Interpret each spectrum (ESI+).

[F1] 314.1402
89.042,5.2|93.071,6.7 <C7H9+>|102.094,3.5|103.056,15.5 <C8H7+>|111.042,3.1|117.032,24.4 <C8H5O+>|119.057,3.9|121.065,56.7 <C8H9O+>|122.069,5.8|134.036,4.5|135.042,3.5|145.028,100.0 <C9H5O2+>|146.032,17.2|147.033,3.4|149.060,15.1 <C9H9O2+>|163.031,3.4|177.055,99.2 <C10H9O3+>|178.058,16.0|203.058,3.1|234.900,4.3|256.081,3.3|314.144,6.5
Interpretation: Composition C18H20NO4+; not identified further. Likely class: Phenols. This scan alone may not settle the call. It comes off at 2.6 min.

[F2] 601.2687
127.047,1.7|149.018,2.0|207.064,1.3|212.989,2.6|230.991,6.0|249.005,10.3|261.222,1.4|301.101,1.4|301.210,1.6|323.037,1.4|337.201,1.7|341.048,8.2|375.194,3.6|375.251,100.0|376.254,29.7|377.251,2.1|417.264,5.3|447.287,1.6|467.278,2.0|468.284,1.7|503.295,4.2 <C27H44NaO7+>|583.268,2.0
Interpretation: Tentatively the lipid SQMG 18:3 (C27H46O11S, [M+Na]+). This scan alone may not settle the call. It comes off at 5.8 min.

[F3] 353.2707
81.071,23.9 <C6H9+>|91.055,31.4 <C7H7+>|93.070,41.2 <C7H9+>|95.087,47.3 <C7H11+>|105.071,22.2 <C8H9+>|107.086,34.0 <C8H11+>|109.102,53.0 <C8H13+>|117.069,21.7 <C9H9+>|119.086,37.2 <C9H11+>|121.101,36.4 <C9H13+>|131.083,46.3|133.100,27.6 <C10H13+>|135.116,38.3 <C10H15+>|145.102,54.5 <C11H13+>|149.132,48.1 <C11H17+>|159.117,38.3 <C12H15+>|163.147,25.4 <C12H19+>|173.133,31.6 <C13H17+>|187.145,20.8|201.164,28.5|243.210,28.1 <C18H27+>|261.223,100.0 <C18H29O+>
Interpretation: C21H37O4+; most likely C21H36O4 as [M+H]+. No structure assigned. This scan alone may not settle the call. It comes off at 6.5 min.

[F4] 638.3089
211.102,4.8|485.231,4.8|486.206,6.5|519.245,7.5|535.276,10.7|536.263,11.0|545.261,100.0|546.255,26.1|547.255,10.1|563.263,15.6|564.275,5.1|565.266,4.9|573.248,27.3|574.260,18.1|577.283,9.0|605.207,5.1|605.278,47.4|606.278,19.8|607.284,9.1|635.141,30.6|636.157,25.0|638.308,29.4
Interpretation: C37H41N4O6+; most likely C37H40N4O6 as [M+H]+. No structure assigned. What was isolated is the M+1 isotope of that ion. It comes off at 13.2 min.

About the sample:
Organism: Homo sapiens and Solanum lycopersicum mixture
Acquired on: maXis
Material: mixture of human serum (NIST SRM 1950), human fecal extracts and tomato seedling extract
Extract: 70/30 methanol/water, SPE Oasis HLB
Serum percent: 0
Title: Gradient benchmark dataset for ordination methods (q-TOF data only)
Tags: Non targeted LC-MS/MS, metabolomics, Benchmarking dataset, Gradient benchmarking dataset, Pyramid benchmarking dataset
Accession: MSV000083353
